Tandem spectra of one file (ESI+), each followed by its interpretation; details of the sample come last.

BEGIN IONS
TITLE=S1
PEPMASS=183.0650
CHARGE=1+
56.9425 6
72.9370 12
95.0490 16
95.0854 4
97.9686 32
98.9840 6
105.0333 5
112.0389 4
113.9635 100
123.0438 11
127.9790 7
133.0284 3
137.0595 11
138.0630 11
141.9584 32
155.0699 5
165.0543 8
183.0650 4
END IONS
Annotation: C9H11O4+; most likely C9H10O4 as [M+H]+. No structure assigned. Some main peaks are unassigned, so the spectrum may be mixed. RT 162 s.

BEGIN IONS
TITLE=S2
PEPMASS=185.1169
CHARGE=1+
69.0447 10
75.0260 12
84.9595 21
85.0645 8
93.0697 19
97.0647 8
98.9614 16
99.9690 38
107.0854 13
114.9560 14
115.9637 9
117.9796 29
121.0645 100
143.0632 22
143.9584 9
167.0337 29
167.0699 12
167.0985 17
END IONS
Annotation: Composition C10H17O3+; not identified further. Some main peaks are unassigned, so the spectrum may be mixed. RT 164 s.

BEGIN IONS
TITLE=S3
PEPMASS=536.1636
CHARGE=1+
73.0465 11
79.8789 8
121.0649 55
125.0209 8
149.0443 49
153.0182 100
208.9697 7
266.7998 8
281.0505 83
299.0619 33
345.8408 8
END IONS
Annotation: By mass alone: 149.0443 C5H9O5+, 121.0649 C8H9O+. Formula: undetermined. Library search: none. RT 167 s.

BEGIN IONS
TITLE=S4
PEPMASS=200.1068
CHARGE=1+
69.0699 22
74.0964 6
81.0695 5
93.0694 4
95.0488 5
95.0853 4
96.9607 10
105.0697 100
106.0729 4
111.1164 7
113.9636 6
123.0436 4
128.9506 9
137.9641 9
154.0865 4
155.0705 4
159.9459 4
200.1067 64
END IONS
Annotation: Tentative composition C13H14NO+. RT 171 s.
Peak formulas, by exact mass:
69.0699 C5H9+
81.0695 C6H9+
95.0488 C6H7O+
105.0697 C8H9+
200.1067 precursor

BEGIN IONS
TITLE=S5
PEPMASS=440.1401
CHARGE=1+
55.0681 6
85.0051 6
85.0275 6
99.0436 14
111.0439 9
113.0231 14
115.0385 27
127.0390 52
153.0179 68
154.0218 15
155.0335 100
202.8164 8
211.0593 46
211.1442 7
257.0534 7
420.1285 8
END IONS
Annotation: By mass alone: 127.0390 C6H7O3+, 115.0385 C5H7O3+, 113.0231 C5H5O3+, 111.0439 C6H7O2+, 99.0436 C5H7O2+. Formula: undetermined. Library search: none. RT 173 s.

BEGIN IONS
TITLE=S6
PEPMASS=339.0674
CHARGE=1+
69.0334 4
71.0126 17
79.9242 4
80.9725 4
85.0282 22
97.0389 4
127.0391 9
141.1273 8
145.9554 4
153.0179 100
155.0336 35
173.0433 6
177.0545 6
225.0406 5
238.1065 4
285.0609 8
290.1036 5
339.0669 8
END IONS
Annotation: By mass alone: 155.0336 C7H7O4+, 127.0391 C6H7O3+, 85.0282 C4H5O2+, 71.0126 C3H3O2+. Ranked ion formulas (unconfirmed): C13H16NaO9+ (score 0.17, explains 62%). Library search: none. RT 173 s.

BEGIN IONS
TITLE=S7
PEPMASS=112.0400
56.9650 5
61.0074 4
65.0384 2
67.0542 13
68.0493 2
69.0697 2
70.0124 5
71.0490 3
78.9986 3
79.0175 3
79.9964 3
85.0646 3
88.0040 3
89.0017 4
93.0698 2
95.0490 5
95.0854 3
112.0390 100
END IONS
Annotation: C5H6NO2+; most likely C5H5NO2 as [M+H]+. No structure assigned. RT 174 s.

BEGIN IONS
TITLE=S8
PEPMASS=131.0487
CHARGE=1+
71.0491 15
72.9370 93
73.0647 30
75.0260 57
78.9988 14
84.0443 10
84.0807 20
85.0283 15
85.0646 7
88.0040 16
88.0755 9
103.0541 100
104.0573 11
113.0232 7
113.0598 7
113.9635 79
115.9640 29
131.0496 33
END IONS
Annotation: Precursor loses CO to 103.0541. By mass alone: 103.0541 C8H7+, 84.0807 C5H10N+. Commonly read as 84.0807 (lysine or pipecolate immonium), though other structures fit. Formula: undetermined. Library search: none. RT 177 s.

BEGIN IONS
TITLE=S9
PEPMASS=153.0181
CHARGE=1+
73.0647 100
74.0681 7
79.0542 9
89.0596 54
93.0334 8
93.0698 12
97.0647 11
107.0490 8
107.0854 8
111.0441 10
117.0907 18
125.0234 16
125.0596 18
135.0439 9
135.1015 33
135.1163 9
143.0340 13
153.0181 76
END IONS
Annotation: Tentative composition C7H5O4+. Some main peaks are unassigned, so the spectrum may be mixed. RT 182 s.

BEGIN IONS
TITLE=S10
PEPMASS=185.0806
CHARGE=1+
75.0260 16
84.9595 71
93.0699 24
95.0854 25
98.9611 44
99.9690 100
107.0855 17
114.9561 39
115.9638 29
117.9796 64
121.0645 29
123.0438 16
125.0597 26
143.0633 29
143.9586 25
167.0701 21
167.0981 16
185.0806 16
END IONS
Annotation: Composition C9H13O4+; not identified further. This ion alone may not settle the call. Some main peaks are unassigned, so the spectrum may be mixed. RT 184 s.

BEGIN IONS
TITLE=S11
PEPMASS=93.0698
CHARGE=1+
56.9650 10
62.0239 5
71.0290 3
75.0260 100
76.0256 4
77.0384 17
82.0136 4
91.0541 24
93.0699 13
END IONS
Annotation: Composition C7H9+; not identified further. Some main peaks are unassigned, so the spectrum may be mixed. RT 184 s.

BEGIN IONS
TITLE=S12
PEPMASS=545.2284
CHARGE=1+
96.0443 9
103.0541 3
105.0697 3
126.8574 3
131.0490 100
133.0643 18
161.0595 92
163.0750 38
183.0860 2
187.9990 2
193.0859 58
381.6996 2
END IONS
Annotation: By mass alone: 96.0443 C5H6NO+. Ranked ion formulas (unconfirmed): C31H33N2O7+ (score 0.12, explains 91%). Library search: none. RT 184 s.

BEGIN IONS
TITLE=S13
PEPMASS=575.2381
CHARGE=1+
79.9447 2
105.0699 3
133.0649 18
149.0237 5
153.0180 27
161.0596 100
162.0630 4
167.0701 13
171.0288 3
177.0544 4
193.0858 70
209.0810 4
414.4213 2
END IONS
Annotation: Ranked ion formulas (unconfirmed): C32H35N2O8+ (score 0.27, explains 93%). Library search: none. RT 187 s.

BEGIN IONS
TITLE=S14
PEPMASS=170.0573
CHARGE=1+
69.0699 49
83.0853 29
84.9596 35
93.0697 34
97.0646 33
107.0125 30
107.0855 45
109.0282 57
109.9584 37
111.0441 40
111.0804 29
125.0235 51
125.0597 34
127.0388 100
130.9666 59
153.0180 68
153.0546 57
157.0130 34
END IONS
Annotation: By mass alone: 153.0546 C8H9O3+, 127.0388 C6H7O3+, 125.0597 C7H9O2+, 125.0235 C6H5O3+, 111.0441 C6H7O2+, 109.0282 C6H5O2+, 97.0646 C6H9O+, 93.0697 C7H9+. Formula: undetermined. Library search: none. RT 189 s.

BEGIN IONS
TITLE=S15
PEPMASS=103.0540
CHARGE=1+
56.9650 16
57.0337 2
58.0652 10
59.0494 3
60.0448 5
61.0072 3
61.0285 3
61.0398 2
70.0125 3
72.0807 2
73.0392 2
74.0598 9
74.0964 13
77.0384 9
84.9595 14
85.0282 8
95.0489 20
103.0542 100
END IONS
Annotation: Composition C8H7+; not identified further. Possibly formed in the source. RT 191 s.

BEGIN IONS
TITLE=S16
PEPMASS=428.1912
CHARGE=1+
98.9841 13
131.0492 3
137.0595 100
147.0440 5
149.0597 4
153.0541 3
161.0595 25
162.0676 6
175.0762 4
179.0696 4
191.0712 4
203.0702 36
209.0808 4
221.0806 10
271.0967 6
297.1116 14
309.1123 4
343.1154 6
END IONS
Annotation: Tentatively COc1cc(C(O)C(CO)Oc2ccc(C(O)C(O)CO)cc2OC)ccc1O or a related isomer (C20H26O9, [M+NH4]+). RT 194 s.
Peak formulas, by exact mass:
137.0595 C8H9O2+
147.0440 C9H7O2+
149.0597 C9H9O2+
161.0595 C10H9O2+
179.0696 C10H11O3+
203.0702 C12H11O3+
221.0806 C12H13O4+
297.1116 C18H17O4+
Chance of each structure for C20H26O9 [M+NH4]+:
31% COc1cc(C(O)C(CO)Oc2ccc(C(O)C(O)CO)cc2OC)ccc1O
69% not listed

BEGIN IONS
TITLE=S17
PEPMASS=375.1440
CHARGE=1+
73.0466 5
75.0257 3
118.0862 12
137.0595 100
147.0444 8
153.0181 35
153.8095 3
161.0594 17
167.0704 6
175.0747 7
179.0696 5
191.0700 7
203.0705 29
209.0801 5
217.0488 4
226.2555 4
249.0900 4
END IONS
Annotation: C20H23O7+; most likely C20H22O7 as [M+H]+. No structure assigned. This scan alone may not settle the call. RT 196 s.
Peak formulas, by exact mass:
137.0595 C8H9O2+
147.0444 C9H7O2+
153.0181 C7H5O4+
161.0594 C10H9O2+
167.0704 C9H11O3+
175.0747 C11H11O2+
179.0696 C10H11O3+
191.0700 C11H11O3+
203.0705 C12H11O3+
209.0801 C11H13O4+
249.0900 C17H13O2+

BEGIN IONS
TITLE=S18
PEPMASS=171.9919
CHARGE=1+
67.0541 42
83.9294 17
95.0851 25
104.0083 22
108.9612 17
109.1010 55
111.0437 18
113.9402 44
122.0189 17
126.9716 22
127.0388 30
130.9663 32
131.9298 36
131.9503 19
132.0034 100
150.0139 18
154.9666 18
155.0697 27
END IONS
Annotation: Precursor loses CH3NO to 126.9716. Formula: undetermined. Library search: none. RT 196 s.

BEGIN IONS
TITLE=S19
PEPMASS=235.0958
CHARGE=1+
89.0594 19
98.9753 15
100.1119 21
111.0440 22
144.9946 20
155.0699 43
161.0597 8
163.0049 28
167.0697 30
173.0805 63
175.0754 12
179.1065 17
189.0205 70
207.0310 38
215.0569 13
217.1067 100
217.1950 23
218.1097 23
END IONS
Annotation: C13H15O4+; most likely C13H14O4 as [M+H]+. No structure assigned. Some main peaks are unassigned, so the spectrum may be mixed. RT 197 s.

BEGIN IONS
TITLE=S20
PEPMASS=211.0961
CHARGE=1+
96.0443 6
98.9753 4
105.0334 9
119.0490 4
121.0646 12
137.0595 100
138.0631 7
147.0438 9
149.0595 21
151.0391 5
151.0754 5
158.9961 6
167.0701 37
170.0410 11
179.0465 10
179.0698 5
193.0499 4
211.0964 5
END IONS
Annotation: Composition C11H15O4+; not identified further. This scan alone may not settle the call. RT 200 s.
Peak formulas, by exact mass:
105.0334 C7H5O+
121.0646 C8H9O+
137.0595 C8H9O2+
147.0438 C9H7O2+
149.0595 C9H9O2+
151.0391 C8H7O3+
151.0754 C9H11O2+
167.0701 C9H11O3+
179.0698 C10H11O3+
211.0964 precursor

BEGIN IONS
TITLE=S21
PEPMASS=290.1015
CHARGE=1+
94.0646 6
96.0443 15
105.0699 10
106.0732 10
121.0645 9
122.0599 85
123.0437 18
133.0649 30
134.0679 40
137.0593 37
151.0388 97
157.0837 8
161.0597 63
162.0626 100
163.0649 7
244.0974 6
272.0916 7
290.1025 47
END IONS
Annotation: Precursor loses C5H7NO3 to 161.0597. By mass alone: 123.0437 C7H7O2+, 122.0599 C7H8NO+, 121.0645 C8H9O+, 105.0699 C8H9+, 96.0443 C5H6NO+, 94.0646 C6H8N+. Formula: undetermined. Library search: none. RT 202 s.

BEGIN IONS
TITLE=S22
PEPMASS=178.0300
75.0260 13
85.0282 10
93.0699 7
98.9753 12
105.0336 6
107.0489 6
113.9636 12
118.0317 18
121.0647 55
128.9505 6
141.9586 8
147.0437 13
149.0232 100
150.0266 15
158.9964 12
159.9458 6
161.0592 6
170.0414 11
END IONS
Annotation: Formula: undetermined. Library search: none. RT 203 s.

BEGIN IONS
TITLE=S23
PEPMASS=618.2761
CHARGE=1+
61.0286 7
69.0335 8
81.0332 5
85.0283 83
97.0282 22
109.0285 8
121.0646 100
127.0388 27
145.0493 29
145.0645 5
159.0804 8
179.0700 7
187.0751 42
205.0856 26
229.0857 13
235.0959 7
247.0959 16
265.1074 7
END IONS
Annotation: Tentative composition C28H44NO14+. RT 204 s.
Peak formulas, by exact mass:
61.0286 C2H5O2+
69.0335 C4H5O+
81.0332 C5H5O+
85.0283 C4H5O2+
97.0282 C5H5O2+
109.0285 C6H5O2+
121.0646 C8H9O+
127.0388 C6H7O3+
145.0493 C6H9O4+
145.0645 C10H9O+
159.0804 C11H11O+
179.0700 C10H11O3+
187.0751 C12H11O2+
205.0856 C12H13O3+
229.0857 C14H13O3+
235.0959 C13H15O4+
247.0959 C14H15O4+
265.1074 C14H17O5+

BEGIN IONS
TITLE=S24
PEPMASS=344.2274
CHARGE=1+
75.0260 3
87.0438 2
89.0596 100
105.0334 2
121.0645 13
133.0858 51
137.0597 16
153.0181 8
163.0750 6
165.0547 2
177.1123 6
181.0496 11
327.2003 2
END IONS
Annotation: Tentatively heptaethylene glycol, OCCOCCOCCOCCOCCOCCOCCO (C14H30O8, [M+NH4]+). RT 205 s.
Peak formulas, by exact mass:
89.0596 C4H9O2+
121.0645 C8H9O+
133.0858 C6H13O3+
137.0597 C8H9O2+
163.0750 C10H11O2+
177.1123 C8H17O4+
Chance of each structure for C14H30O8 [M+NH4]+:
68% heptaethylene glycol, OCCOCCOCCOCCOCCOCCOCCO
32% not listed

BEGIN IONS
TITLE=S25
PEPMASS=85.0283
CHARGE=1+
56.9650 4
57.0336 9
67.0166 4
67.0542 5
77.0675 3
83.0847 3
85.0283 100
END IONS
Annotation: Composition C4H5O2+; not identified further. Possibly formed in the source. RT 205 s.

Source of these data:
The study covers: Bacteria, Fungi
MS platform: Q Exactive Plus
Material: wood shavings extract
Extract: 50% methanol soak
Method: reverse phase LC-MS/MS, Q Exactive Plus
Title: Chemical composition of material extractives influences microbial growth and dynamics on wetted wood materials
Keywords: metabolomics, built environment, wood
